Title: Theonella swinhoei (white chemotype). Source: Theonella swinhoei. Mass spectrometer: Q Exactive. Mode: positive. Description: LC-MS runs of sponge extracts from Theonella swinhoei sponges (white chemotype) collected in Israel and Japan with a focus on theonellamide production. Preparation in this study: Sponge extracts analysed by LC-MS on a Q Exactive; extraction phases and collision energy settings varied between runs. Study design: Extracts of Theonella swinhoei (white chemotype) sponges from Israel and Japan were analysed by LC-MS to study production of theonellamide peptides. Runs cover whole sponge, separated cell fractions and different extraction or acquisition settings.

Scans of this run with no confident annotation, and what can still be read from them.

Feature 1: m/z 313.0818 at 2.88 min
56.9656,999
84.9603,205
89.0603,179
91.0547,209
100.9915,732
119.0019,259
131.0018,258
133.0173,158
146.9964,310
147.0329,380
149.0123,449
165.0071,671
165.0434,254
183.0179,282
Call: Fragments with one fitting formula: 91.0547 C7H7+, 89.0603 C4H9O2+. Often a marker: 91.0547 (benzyl or tropylium), 89.0603 (polyethylene glycol unit); isomers are possible.

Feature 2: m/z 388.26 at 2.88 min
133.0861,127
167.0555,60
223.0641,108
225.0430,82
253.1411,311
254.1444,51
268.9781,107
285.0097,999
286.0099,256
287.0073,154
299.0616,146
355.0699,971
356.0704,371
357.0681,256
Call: Reads as siloxane background ion. Confidence 0.95.

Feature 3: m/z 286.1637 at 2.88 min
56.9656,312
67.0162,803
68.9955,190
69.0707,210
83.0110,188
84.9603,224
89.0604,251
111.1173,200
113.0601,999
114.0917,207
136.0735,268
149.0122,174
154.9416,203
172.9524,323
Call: Fragments with one fitting formula: 114.0917 C6H12NO+, 113.0601 C6H9O2+, 111.1173 C8H15+, 89.0604 C4H9O2+, 69.0707 C5H9+. Often a marker: 89.0604 (polyethylene glycol unit); isomers are possible.

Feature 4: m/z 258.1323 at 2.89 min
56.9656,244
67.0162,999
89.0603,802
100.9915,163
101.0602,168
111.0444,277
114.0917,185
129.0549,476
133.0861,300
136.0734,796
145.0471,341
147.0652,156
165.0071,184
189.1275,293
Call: Fragments with one fitting formula: 133.0861 C6H13O3+, 129.0549 C6H9O3+, 114.0917 C6H12NO+, 111.0444 C6H7O2+, 101.0602 C5H9O2+, 89.0603 C4H9O2+. Often a marker: 133.0861 (polyethylene glycol unit), 89.0603 (polyethylene glycol unit); isomers are possible.

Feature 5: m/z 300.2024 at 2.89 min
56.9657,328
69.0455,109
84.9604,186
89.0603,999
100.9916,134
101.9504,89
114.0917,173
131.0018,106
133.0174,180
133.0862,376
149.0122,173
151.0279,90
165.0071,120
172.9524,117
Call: Fragments with one fitting formula: 89.0603 C4H9O2+, 69.0455 C3H5N2+. Often a marker: 89.0603 (polyethylene glycol unit); isomers are possible.

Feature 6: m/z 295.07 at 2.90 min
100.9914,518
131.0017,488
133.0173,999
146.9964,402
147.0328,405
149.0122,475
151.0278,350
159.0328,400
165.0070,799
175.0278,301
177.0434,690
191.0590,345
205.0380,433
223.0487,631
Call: No confident match or formula.

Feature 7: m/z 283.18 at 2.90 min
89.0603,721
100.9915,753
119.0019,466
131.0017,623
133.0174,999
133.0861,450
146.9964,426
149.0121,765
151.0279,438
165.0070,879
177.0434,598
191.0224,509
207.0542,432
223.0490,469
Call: Fragments with one fitting formula: 133.0861 C6H13O3+, 89.0603 C4H9O2+. Often a marker: 133.0861 (polyethylene glycol unit), 89.0603 (polyethylene glycol unit); isomers are possible.

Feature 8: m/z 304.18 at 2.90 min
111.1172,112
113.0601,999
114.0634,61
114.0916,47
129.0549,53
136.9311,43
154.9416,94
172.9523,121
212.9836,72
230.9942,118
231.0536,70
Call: Fragments with one fitting formula: 113.0601 C6H9O2+, 111.1172 C8H15+.
